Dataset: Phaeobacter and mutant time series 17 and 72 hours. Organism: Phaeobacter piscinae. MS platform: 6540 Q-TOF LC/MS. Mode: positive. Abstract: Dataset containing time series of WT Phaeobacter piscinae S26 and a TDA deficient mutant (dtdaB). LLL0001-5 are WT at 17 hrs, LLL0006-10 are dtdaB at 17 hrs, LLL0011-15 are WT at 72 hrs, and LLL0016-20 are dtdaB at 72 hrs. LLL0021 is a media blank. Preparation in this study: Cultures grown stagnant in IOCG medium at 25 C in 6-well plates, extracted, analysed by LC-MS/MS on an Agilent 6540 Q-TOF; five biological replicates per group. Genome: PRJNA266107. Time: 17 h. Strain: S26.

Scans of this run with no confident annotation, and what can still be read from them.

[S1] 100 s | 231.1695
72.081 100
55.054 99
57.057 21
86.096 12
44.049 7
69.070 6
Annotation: [M+H]+ of C11H22N2O3; a weak lead is Valylleucine, CC(C)CC(NC(=O)C(N)C(C)C)C(=O)O or something close to it. (p = 0.60).
Assigned peaks: 86.096 C5H12N+ (C6H11NO3 lost) | 72.081 C4H10N+ (C7H13NO3 lost) | 69.070 C5H9+ (C6H14N2O3 lost) | 55.054 C4H7+ (C7H16N2O3 lost) | 44.049 C2H6N+ (C9H17NO3 lost)
Candidates for C11H22N2O3 [M+H]+, with the chance of each: Valylleucine, CC(C)CC(NC(=O)C(N)C(C)C)C(=O)O: 60% | ValylIsoleucine, CCC(C)C(NC(=O)C(N)C(C)C)C(=O)O: 4% | not listed: 36%

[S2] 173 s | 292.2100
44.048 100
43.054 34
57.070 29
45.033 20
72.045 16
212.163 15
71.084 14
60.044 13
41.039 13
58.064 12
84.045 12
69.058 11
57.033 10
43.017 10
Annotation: Ion C14H30NO5+, likely [M+H]+ of C14H29NO5; structure open. (p = 0.86).
Assigned peaks: 212.163 C12H22NO2+ (C2H8O3 lost) | 84.045 C4H6NO+ | 72.045 C3H6NO+ | 71.084 C5H11+ | 60.044 C2H6NO+ | 57.070 C4H9+ | 57.033 C3H5O+ | 45.033 C2H5O+ | 44.048 C2H6N+ | 43.054 C3H7+ | 43.017 C2H3O+ | 41.039 C3H5+

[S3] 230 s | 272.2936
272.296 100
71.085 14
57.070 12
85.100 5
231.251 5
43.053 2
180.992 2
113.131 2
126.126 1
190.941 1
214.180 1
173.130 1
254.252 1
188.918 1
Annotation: Composition C17H38NO+; not identified further. This scan alone may not settle the call. (p = 0.96).
Assigned peaks: 272.296 precursor | 85.100 C6H13+ (C11H25NO lost) | 71.085 C5H11+ | 57.070 C4H9+ | 43.053 C3H7+

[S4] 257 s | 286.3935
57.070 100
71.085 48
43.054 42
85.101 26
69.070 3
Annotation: Fragments with one fitting formula: 85.101 C6H13+, 71.085 C5H11+, 57.070 C4H9+, 43.054 C3H7+. No confident formula. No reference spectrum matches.

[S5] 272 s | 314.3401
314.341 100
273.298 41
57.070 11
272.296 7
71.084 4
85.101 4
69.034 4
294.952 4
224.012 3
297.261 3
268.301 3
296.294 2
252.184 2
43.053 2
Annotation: Best ion formula, uncertain: C20H44NO+. This scan alone may not settle the call.

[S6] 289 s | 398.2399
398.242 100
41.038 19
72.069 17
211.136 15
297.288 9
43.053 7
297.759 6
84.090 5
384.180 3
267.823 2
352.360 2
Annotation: Ion C21H33N3NaO3+, likely [M+Na]+ of C21H33N3O3; structure open. Another ion of the same compound would help confirm this. (p = 0.76).
Assigned peaks: 398.242 precursor | 211.136 C15H17N+• | 43.053 C3H7+ | 41.038 C3H5+

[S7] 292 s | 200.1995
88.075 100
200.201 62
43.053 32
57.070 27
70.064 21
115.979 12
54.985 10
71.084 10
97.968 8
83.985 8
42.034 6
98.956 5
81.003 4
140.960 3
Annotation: [M+H]+ of C12H25NO; best candidate, uncertain: 4-octylmorpholine, CCCCCCCCN1CCOCC1. (p = 0.66).
Assigned peaks: 200.201 precursor | 88.075 C4H10NO+ (C8H16 lost) | 70.064 C4H8N+ (C8H18O lost) | 57.070 C4H9+ (C8H17NO lost) | 43.053 C3H7+ (C9H19NO lost) | 42.034 C2H4N+ (C10H22O lost)
Candidates for C12H25NO [M+H]+, with the chance of each: 4-octylmorpholine, CCCCCCCCN1CCOCC1: 66% | not listed: 34%

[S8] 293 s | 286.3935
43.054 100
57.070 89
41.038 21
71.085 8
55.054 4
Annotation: Fragments with one fitting formula: 71.085 C5H11+, 57.070 C4H9+, 43.054 C3H7+, 41.038 C3H5+. No confident formula. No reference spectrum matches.

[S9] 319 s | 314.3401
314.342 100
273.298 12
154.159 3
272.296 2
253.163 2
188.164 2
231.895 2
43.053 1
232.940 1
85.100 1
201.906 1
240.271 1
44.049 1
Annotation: Best ion formula, uncertain: C20H44NO+. This scan alone may not settle the call.

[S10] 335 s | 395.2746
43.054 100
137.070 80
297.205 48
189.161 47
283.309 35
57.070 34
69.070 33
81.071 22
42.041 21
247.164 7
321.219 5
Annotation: Fragments with one fitting formula: 69.070 C5H9+, 57.070 C4H9+, 43.054 C3H7+. Formula candidates: C18H39N2O7+ 0.08. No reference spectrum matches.

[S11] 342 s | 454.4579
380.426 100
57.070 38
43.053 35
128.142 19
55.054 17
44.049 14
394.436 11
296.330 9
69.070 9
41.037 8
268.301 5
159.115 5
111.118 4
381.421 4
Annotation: Precursor loses C2H4O2 to 394.436. Fragments with one fitting formula: 69.070 C5H9+, 57.070 C4H9+, 55.054 C4H7+, 44.049 C2H6N+, 43.053 C3H7+. Formula candidates: C29H60NO2+ 0.39. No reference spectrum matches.

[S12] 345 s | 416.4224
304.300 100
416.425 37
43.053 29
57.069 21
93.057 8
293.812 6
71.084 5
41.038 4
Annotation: Best ion formula, uncertain: C29H54N+. (p = 0.90).
Assigned peaks: 416.425 precursor | 304.300 C21H38N+ (C8H16 lost) | 71.084 C5H11+ | 57.069 C4H9+ | 43.053 C3H7+ | 41.038 C3H5+

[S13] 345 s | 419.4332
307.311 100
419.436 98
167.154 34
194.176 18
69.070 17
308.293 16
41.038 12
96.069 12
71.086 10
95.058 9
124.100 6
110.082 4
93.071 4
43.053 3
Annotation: Formula candidates: C28H55N2+ 0.81. Assuming C28H55N2+: fragment formulas: 307.311 C20H39N2+, 167.154 C10H19N2+, 71.086 C5H11+, 69.070 C5H9+, 41.038 C3H5+. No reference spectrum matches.

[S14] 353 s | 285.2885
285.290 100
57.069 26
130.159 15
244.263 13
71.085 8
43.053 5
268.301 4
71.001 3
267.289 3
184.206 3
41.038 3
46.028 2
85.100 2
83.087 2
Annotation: Composition C17H37N2O+; not identified further. This scan alone may not settle the call. (p = 0.94).
Assigned peaks: 285.290 precursor | 244.263 C15H34NO+ (C2H3N lost) | 184.206 C12H26N+ (C5H11NO lost) | 130.159 C8H20N+ (C9H17NO lost) | 85.100 C6H13+ | 71.085 C5H11+ | 57.069 C4H9+ | 46.028 CH4NO+ | 41.038 C3H5+

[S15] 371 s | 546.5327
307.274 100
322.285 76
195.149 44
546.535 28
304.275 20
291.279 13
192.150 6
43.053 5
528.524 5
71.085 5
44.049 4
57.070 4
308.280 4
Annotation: Fragments with one fitting formula: 43.053 C3H7+. Formula candidates: C35H68N3O+ 0.16. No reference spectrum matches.

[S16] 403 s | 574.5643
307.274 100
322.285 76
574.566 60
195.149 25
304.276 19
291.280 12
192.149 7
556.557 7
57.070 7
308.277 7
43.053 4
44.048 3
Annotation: Fragments with one fitting formula: 57.070 C4H9+. Formula candidates: C37H72N3O+ 0.22. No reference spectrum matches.

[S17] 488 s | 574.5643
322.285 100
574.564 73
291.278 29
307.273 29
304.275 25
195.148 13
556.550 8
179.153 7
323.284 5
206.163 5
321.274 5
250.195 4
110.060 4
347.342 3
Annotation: Formula candidates: C37H72N3O+ 0.11. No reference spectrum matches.

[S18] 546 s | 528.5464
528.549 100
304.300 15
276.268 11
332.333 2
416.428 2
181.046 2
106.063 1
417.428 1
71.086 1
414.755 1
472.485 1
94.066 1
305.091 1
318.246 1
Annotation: Ion C37H70N+, likely [M]+ of C37H70N; structure open. This scan alone may not settle the call. (p = 0.79).
Assigned peaks: 528.549 precursor | 472.485 C33H62N+ (C4H8 lost) | 332.333 C23H42N+ (C14H28 lost) | 304.300 C21H38N+ | 276.268 C19H34N+ | 94.066 C6H8N+ | 71.086 C5H11+
Candidates for C37H70N [M]+, with the chance of each: 1-octadecyl-4-tetradecylpyridin-1-ium, CCCCCCCCCCCCCCCCCC[n+]1ccc(CCCCCCCCCCCCCC)cc1: 9% | 1-octadecyl-3-tetradecylpyridin-1-ium, CCCCCCCCCCCCCCCCCC[n+]1cccc(CCCCCCCCCCCCCC)c1: 7% | 1,3-dihexadecylpyridin-1-ium, CCCCCCCCCCCCCCCCc1ccc[n+](CCCCCCCCCCCCCCCC)c1: 4% | 1,4-dihexadecylpyridin-1-ium, CCCCCCCCCCCCCCCCc1cc[n+](CCCCCCCCCCCCCCCC)cc1: 4% | not listed: 76%

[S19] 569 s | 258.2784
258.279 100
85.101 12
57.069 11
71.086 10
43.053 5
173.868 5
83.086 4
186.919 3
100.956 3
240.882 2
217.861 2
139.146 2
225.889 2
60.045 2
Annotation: Ion C16H36NO+, likely [M+H]+ of C16H35NO; structure open. This scan alone may not settle the call. (p = 0.90).
Assigned peaks: 258.279 precursor | 85.101 C6H13+ (C10H23NO lost) | 83.086 C6H11+ (C10H25NO lost) | 71.086 C5H11+ (C11H25NO lost) | 60.045 C2H6NO+ (C14H30 lost) | 57.069 C4H9+ | 43.053 C3H7+

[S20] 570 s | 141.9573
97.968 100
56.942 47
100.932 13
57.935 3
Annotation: Likely inorganic or metal-containing ion. (p = 0.80)
